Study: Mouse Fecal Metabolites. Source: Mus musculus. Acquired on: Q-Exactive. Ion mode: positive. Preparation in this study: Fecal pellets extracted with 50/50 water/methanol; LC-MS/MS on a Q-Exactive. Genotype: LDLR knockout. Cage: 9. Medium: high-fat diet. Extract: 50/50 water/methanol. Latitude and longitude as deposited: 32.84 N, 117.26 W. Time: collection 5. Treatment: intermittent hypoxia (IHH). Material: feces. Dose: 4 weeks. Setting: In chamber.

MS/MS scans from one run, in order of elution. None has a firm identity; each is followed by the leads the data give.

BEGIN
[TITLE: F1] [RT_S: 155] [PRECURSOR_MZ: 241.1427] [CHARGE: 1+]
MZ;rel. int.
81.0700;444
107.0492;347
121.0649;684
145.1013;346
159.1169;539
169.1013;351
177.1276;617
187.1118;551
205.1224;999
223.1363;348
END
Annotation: Mass differences fit 2 H2O to 205.1224, 3 H2O to 187.1118, CH2O2 + H2O to 177.1276. Small ions: 81.0700 C6H9+. No formula scored well. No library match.

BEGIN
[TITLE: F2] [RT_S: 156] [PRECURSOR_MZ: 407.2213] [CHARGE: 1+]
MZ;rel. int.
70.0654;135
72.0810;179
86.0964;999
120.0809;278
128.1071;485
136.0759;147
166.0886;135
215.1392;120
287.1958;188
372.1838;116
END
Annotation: Mass differences fit H2O + NH3 to 372.1838. Small ions: 120.0809 C8H10N+, 86.0964 C5H12N+, 72.0810 C4H10N+, 70.0654 C4H8N+. Tentative formulas, best first: C18H35N2O6S+ (score 0.12, explains 96%). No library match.

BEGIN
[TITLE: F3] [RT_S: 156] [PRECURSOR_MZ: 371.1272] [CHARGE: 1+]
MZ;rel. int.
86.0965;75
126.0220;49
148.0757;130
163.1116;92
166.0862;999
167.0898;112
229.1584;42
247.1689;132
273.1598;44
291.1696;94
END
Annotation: Small ions: 86.0965 C5H12N+. Tentative formulas, best first: C16H23N2O6S+ (score 0.13, explains 86%). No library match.

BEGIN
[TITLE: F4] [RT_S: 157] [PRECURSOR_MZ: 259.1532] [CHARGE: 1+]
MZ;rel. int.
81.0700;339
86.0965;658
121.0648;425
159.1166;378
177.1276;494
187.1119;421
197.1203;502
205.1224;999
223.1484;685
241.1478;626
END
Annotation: Mass differences fit 3 H2O to 205.1224. Small ions: 159.1166 C12H15+, 86.0965 C5H12N+, 81.0700 C6H9+. No formula scored well. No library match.

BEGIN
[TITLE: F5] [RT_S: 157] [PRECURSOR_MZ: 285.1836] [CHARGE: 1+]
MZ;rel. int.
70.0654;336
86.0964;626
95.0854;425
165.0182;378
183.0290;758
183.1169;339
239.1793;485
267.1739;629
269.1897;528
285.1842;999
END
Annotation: Mass differences fit H2O to 267.1739, CH2O2 to 239.1793. Small ions: 95.0854 C7H11+, 86.0964 C5H12N+, 70.0654 C4H8N+. No formula scored well. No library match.

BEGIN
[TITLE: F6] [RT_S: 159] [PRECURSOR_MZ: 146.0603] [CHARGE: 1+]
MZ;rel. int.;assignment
84.0808;165;
86.0964;46;
91.0542;60;C7H7+ (C2HNO lost)
100.1121;25;
118.0652;999;C8H8N+ (CO lost)
119.0685;107;
122.0192;30;
123.9645;73;
130.0864;68;
146.0601;339;precursor
END
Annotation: Ion formula C9H8NO+; adduct and structure open. This scan alone may not settle the call. Confidence 0.97.

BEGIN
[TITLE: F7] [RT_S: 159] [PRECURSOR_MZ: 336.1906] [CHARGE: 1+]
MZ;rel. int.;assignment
72.0810;168;C4H10N+
86.0964;687;C5H12N+
120.0808;999;C8H10N+
126.0220;380;
143.1180;601;C7H15N2O+
149.1326;149;C11H17+
164.0704;911;C9H10NO2+
166.0861;216;C9H12NO2+
177.1024;522;C10H13N2O+
182.0813;703;C9H12NO3+
END
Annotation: [M+H]+ of C17H25N3O4; a weak lead is Gly-Leu-Phe, CC(C)CC(NC(=O)CN)C(=O)NC(Cc1ccccc1)C(=O)O or something close to it. Confidence 0.51.
Possible structures for C17H25N3O4 [M+H]+ (probability): Gly-Leu-Phe, CC(C)CC(NC(=O)CN)C(=O)NC(Cc1ccccc1)C(=O)O 0.14; Leu-Gly-Phe, CC(C)CC(N)C(=O)NCC(=O)NC(Cc1ccccc1)C(=O)O 0.04; Gly-Ile-Phe, CCC(C)C(NC(=O)CN)C(=O)NC(Cc1ccccc1)C(=O)O 0.04; other 0.78

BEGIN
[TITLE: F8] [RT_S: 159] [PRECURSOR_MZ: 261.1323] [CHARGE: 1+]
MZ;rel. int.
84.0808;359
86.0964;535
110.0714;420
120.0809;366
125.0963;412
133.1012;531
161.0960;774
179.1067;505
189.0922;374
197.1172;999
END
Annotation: Mass differences fit CH2O2 + H2O to 197.1172. Small ions: 120.0809 C8H10N+, 86.0964 C5H12N+, 84.0808 C5H10N+. Tentative formulas, best first: C13H17N4O2+ (score 0.10, explains 100%). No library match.

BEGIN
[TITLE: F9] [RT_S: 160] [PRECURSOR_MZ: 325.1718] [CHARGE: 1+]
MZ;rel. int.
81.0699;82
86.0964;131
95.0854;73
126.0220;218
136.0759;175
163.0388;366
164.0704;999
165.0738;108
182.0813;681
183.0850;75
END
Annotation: Small ions: 95.0854 C7H11+, 86.0964 C5H12N+, 81.0699 C6H9+. No formula scored well. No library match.

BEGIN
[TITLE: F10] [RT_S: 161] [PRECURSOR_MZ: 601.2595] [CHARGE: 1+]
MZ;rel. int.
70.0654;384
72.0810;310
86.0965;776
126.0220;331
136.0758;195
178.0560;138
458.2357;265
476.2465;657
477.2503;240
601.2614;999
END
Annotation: Small ions: 86.0965 C5H12N+, 72.0810 C4H10N+, 70.0654 C4H8N+. No formula scored well. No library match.

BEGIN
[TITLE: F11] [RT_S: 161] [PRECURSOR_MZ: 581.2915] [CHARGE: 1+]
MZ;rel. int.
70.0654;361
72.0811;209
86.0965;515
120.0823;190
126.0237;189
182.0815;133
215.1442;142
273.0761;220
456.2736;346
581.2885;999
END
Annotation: Small ions: 86.0965 C5H12N+, 72.0811 C4H10N+, 70.0654 C4H8N+. No formula scored well. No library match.

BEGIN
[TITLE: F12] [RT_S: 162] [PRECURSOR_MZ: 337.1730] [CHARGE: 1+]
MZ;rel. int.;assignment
86.0964;53;C5H12N+
120.0809;43;C8H10N+
124.0758;96;C7H10NO+
126.0220;29;
136.0758;91;C8H10NO+
143.1180;36;
164.0704;999;C9H10NO2+
165.0740;110;
182.0813;867;C9H12NO3+
183.0847;102;
END
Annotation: Tentative composition C17H25N2O5+. This scan alone may not settle the call. Confidence 0.63.

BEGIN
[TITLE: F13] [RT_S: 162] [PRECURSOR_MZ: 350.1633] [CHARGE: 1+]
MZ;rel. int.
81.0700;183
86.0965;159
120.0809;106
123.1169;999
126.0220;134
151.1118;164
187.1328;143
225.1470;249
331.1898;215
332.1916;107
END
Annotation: Small ions: 123.1169 C9H15+, 120.0809 C8H10N+, 86.0965 C5H12N+, 81.0700 C6H9+. No formula scored well. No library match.

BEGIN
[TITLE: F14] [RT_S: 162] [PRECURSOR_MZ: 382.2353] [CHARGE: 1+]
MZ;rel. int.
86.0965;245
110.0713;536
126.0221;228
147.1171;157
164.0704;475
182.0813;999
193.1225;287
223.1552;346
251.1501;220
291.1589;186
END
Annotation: Small ions: 147.1171 C11H15+, 86.0965 C5H12N+. No formula scored well. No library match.

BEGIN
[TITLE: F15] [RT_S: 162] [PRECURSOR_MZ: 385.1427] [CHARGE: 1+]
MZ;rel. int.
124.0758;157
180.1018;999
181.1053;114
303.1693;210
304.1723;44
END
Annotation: Tentative formulas, best first: C17H25N2O6S+ (score 0.23, explains 88%). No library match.

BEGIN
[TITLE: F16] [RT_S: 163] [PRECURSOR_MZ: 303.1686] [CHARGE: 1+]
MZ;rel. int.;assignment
120.0808;33;
124.0758;240;C7H10NO+
125.0792;21;
138.0914;37;
164.0704;20;
180.1018;999;C10H14NO2+
181.1053;126;
303.1661;31;
END
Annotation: Tentative composition C17H23N2O3+. Confidence 0.53.

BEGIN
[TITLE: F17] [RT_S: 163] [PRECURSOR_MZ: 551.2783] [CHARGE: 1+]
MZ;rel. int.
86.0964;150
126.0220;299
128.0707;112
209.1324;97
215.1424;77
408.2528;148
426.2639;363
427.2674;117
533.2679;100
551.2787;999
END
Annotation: Mass differences fit H2O to 533.2679. Small ions: 86.0964 C5H12N+. Tentative formulas, best first: C28H43N2O7S+ (score 0.24, explains 100%). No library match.

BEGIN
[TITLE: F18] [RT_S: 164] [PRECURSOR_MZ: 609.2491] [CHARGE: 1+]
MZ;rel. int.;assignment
126.0221;521;C2H8NO3S+
209.1326;999;
333.2206;302;
335.2363;557;
351.2317;259;
460.2516;284;C22H38NO9+
476.2466;369;
478.2622;578;
512.2681;238;C26H42NO7S+ (H3NO3S lost)
514.2830;229;C26H44NO7S+ (HNO3S lost)
END
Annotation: Likely formula C26H41NO10S2 ([M+NH4]+, ion C26H45N2O10S2+). Confidence 0.89.

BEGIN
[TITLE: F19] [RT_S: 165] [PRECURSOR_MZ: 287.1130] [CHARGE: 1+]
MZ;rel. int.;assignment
95.0855;85;C7H11+
130.0653;123;C9H8N+
175.0867;999;C10H11N2O+
176.0903;121;
186.1029;120;C11H12N3+
230.0923;670;C12H12N3O2+ (C2H3NO lost)
231.0955;100;
243.1741;84;
257.1029;82;C13H13N4O2+ (CH2O lost)
273.0977;234;C13H13N4O3+ (CH2 lost)
END
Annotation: Tentative composition C14H15N4O3+. Confidence 0.88.

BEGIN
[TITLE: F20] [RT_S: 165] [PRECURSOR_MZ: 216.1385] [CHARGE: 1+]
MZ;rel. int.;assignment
109.1013;28;
133.1014;67;
134.1047;42;
151.1117;46;C10H15O+ (C4H3N lost)
173.0835;44;
186.0914;30;
188.1071;93;C12H14NO+ (C2H4 lost)
201.1151;840;C13H15NO+•
202.1184;145;
216.1384;999;precursor
END
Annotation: Likely formula C14H17NO ([M+H]+, ion C14H18NO+). Confidence 0.87.
Possible structures for C14H17NO [M+H]+ (probability): 6-methoxy-4a-methyl-1,2,3,4-tetrahydrocarbazole, COc1ccc2c(c1)C1(C)CCCCC1=N2 0.06; 7-methoxy-9-methyl-1,2,3,4-tetrahydrocarbazole, COc1ccc2c3c(n(C)c2c1)CCCC3 0.05; 8-methoxy-5-methyl-2,3,4,9-tetrahydro-1H-carbazole, COc1ccc(C)c2c3c([nH]c12)CCCC3 0.05; COc1cc2c3c(c1)c(C)c(C)n3CCC2 0.04; 8-methoxy-9-methyl-1,2,3,4-tetrahydrocarbazole, COc1cccc2c3c(n(C)c12)CCCC3 0.04; other 0.76

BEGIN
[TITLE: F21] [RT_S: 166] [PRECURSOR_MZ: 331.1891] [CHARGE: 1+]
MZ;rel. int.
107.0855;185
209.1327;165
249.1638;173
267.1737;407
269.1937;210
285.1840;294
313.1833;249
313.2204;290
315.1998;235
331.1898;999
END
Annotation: Mass differences fit CH2O2 to 285.1840, CH2O2 + H2O to 267.1737. Small ions: 107.0855 C8H11+. No formula scored well. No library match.

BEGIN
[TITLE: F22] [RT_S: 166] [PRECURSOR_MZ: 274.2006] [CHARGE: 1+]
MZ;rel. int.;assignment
57.0703;123;C4H9+
71.0858;137;C5H11+
102.0549;358;C4H8NO2+
107.0490;72;C7H7O+
116.0706;632;C5H10NO2+
126.0220;83;
162.0760;115;C6H12NO4+
214.1802;820;C12H24NO2+ (C2H4O2 lost)
215.1833;122;
274.2007;999;precursor
END
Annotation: Likely formula C14H27NO4 ([M+H]+, ion C14H28NO4+). Likely class: Carboxylic acids and derivatives. Confidence 0.87.

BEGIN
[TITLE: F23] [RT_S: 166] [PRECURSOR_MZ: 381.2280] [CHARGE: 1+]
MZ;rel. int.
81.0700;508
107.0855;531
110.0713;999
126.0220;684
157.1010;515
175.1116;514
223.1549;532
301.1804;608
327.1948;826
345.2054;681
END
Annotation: Tentative formulas, best first: C22H29N4O2+ (score 0.55, explains 95%). Top candidate: [M+H]+ of C22H28N4O2. Under C22H29N4O2+: main product ions: 345.2054 C22H25N4+, 223.1549 C11H19N4O+, 175.1116 C12H15O+, 157.1010 C12H13+, 110.0713 C5H8N3+, 107.0855 C8H11+, 81.0700 C6H9+. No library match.

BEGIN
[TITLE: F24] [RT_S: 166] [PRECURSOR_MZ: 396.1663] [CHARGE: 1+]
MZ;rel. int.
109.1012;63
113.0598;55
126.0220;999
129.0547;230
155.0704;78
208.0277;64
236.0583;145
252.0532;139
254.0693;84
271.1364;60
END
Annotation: Small ions: 109.1012 C8H13+. No formula scored well. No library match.

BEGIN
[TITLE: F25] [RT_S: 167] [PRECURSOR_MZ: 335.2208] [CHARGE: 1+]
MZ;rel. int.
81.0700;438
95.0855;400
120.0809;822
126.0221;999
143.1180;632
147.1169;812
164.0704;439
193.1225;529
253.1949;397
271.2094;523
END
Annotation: Small ions: 147.1169 C11H15+, 120.0809 C8H10N+, 95.0855 C7H11+, 81.0700 C6H9+. No formula scored well. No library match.

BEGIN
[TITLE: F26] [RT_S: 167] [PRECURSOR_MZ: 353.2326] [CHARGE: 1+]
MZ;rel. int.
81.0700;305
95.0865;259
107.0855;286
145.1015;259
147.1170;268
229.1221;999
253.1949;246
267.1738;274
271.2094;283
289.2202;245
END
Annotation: Small ions: 147.1170 C11H15+, 145.1015 C11H13+, 107.0855 C8H11+, 95.0865 C7H11+, 81.0700 C6H9+. Tentative formulas, best first: C21H29N4O+ (score 0.29, explains 90%). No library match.

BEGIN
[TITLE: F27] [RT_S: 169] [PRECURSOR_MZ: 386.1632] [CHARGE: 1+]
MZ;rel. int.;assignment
126.0220;93;C2H8NO3S+
161.0961;24;
165.0910;999;C10H13O2+
166.0943;114;
180.1019;327;C10H14NO2+
181.1054;49;
234.0793;124;C9H16NO4S+
243.1375;28;
261.1480;95;C16H21O3+
386.1625;32;precursor
END
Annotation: [M+H]+ of C18H27NO6S; best candidate, uncertain: alpha-CEHC taurine, Cc1c(C)c2c(c(C)c1O)CCC(C)(CCC(=O)NCCS(=O)(=O)O)O2. Confidence 0.65.
Possible structures for C18H27NO6S [M+H]+ (probability): alpha-CEHC taurine, Cc1c(C)c2c(c(C)c1O)CCC(C)(CCC(=O)NCCS(=O)(=O)O)O2 0.65; other 0.35

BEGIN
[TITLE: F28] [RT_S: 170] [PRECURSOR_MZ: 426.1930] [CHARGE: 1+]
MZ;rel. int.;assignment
97.1011;116;C7H13+
116.0706;101;C5H10NO2+
121.1012;114;
126.0220;207;C2H8NO3S+
165.0910;999;C10H13O2+
166.0945;109;
177.0910;143;C11H13O2+
180.1019;125;C10H14NO2+
203.1068;481;C13H15O2+
301.1788;282;C19H25O3+
END
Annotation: Tentative composition C21H32NO6S+. Confidence 0.72.

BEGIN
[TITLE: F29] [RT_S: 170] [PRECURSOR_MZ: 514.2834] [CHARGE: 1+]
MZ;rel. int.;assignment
126.0220;999;C2H8NO3S+
208.0639;339;C7H14NO4S+
227.1429;289;C16H19O+
317.2256;246;C24H29+
335.2361;829;C24H31O+
336.2394;254;
337.2515;220;C24H33O+
460.2515;303;C26H38NO4S+ (3 H2O lost)
462.2668;278;
478.2623;347;C26H40NO5S+ (2 H2O lost)
END
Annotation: [M+H]+ of C26H43NO7S; best candidate, uncertain: 7-oxo-taurodeoxycholate, CC(CCC(=O)NCCS(=O)(=O)O)C1CCC2C3C(=O)CC4CC(O)CCC4(C)C3CC(O)C12C. Confidence 0.53.
Possible structures for C26H43NO7S [M+H]+ (probability): 7-oxo-taurodeoxycholate, CC(CCC(=O)NCCS(=O)(=O)O)C1CCC2C3C(=O)CC4CC(O)CCC4(C)C3CC(O)C12C 0.53; other 0.47

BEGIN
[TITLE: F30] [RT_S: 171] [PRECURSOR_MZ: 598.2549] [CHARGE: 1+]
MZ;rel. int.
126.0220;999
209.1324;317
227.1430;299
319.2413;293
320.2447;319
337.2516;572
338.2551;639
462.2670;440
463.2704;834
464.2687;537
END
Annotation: No formula scored well. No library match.

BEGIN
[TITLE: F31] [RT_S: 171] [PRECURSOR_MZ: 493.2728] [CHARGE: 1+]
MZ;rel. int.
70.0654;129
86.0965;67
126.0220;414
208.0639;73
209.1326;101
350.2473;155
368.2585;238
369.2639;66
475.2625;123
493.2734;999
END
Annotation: Mass differences fit H2O to 475.2625. Tentative formulas, best first: C26H41N2O5S+ (score 0.53, explains 96%); C29H37N2O5+ (score 0.10, explains 96%). Top candidate: [M+H]+ of C26H40N2O5S. Under C26H41N2O5S+: assigned ions: 475.2625 C26H39N2O4S+, 368.2585 C24H34NO2+, 350.2473 C24H32NO+, 208.0639 C7H14NO4S+, 126.0220 C2H8NO3S+, 86.0965 C5H12N+, 70.0654 C4H8N+. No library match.

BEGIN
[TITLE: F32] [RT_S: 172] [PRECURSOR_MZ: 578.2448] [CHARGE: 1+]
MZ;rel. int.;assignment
126.0220;999;C2H8NO3S+
208.0640;227;C7H14NO4S+
209.1325;288;C16H17+
213.1640;223;C16H21+
227.1432;270;C16H19O+
319.2415;387;C24H31+
337.2519;722;C24H33O+
338.2549;222;
462.2673;905;
463.2708;300;
END
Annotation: [M+H-H2O]+ of C26H45NO10S2; a weak lead is 3-Sulfocholyltaurine, CC(CCC(=O)NCCS(=O)(=O)O)C1CCC2C3C(O)CC4CC(OS(=O)(=O)O)CCC4(C)C3CC(O)C12C or something close to it. Confidence 0.52.
Possible structures (probability): 3-Sulfocholyltaurine, CC(CCC(=O)NCCS(=O)(=O)O)C1CCC2C3C(O)CC4CC(OS(=O)(=O)O)CCC4(C)C3CC(O)C12C as [M+H-H2O]+ 0.20; CC(CCC(=O)NCCS(=O)(=O)O)C1CCC2C3C(OS(=O)(=O)O)CC4CC(O)CCC4(C)C3CC(O)C12C as [M+H-H2O]+ 0.07; CC(CCC(=O)NCCS(=O)(=O)O)C1CCC2C3C(O)C=C4CC(OS(=O)(=O)O)CCC4(C)C3CCC12C as [M+H]+ 0.06; other 0.67

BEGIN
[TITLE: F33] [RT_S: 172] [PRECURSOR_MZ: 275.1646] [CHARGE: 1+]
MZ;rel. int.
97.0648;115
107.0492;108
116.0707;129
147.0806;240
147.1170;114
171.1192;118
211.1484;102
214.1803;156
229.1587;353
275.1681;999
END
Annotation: Mass differences fit CH2O2 to 229.1587, CH2O2 + H2O to 211.1484. Small ions: 147.1170 C11H15+. No formula scored well. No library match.

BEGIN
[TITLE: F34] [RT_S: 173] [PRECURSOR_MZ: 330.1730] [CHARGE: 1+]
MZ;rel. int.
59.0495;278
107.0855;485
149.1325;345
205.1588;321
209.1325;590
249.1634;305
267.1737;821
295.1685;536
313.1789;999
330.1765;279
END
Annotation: Small ions: 149.1325 C11H17+, 107.0855 C8H11+, 59.0495 C3H7O+. No formula scored well. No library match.
